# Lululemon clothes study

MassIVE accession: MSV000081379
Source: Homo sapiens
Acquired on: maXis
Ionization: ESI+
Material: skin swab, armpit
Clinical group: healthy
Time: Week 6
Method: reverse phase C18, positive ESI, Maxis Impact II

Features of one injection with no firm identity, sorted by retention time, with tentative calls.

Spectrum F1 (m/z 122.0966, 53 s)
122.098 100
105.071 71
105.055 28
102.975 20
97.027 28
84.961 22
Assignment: The ion is C8H12N+.

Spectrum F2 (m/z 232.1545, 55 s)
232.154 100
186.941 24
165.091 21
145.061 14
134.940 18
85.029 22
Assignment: The ion is C11H22NO4+. This scan alone may not settle the call.

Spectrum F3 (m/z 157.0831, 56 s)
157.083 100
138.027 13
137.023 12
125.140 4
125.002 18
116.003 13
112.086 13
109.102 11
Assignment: Tentative composition C6H14NaO3+. This scan alone may not settle the call.

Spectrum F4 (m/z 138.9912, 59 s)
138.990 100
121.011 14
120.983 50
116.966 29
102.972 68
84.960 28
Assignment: Likely inorganic or metal-containing ion. (p = 0.80)

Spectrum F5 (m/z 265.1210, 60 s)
265.122 88 precursor
250.095 8
250.058 2
249.098 14
248.902 3
248.173 3
248.094 100 C10H18NO4S+ (loss of NH3)
232.061 4
230.087 5 C10H16NO3S+ (loss of H2O + NH3)
220.913 4
205.061 3
201.976 3
194.909 3
179.037 3
177.031 3
164.022 3
163.997 3
163.027 7
162.202 3
162.098 3
162.051 4
162.022 74 C5H8NO3S+
146.024 2
145.066 5 C10H9O+
145.010 2
144.011 11 C5H6NO2S+
120.081 3
116.017 13 C4H6NOS+
Assignment: Tentative composition C10H21N2O4S+. (p = 0.80)

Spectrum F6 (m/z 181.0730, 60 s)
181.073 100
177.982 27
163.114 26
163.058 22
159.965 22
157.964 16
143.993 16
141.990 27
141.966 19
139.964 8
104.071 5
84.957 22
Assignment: Tentative composition C7H9N4O2+. This scan alone may not settle the call. Much of the strong signal is not assigned to this ion.

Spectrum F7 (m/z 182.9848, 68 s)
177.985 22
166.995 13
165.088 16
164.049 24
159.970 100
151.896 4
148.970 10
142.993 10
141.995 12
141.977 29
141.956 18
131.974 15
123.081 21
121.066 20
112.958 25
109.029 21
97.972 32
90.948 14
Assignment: Likely inorganic or metal-containing ion. This scan alone may not settle the call. (p = 0.77)

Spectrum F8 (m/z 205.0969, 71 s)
205.098 24 precursor
190.077 3
189.073 15
188.070 100 C11H10NO2+ (loss of NH3)
171.064 2
159.090 6 C10H11N2+ tryptophan immonium
146.061 19 C9H8NO+ (loss of C2H5NO)
144.080 6 C10H10N+ (loss of CH3NO2)
132.079 3
Assignment: Likely Tryptophan, NC(Cc1c[nH]c2ccccc12)C(=O)O (C11H12N2O2, [M+H]+). Likely class: Indoles and derivatives. (p = 0.83).
Possible structures for C11H12N2O2 [M+H]+ (probability): Tryptophan, NC(Cc1c[nH]c2ccccc12)C(=O)O: 0.83; not listed: 0.17
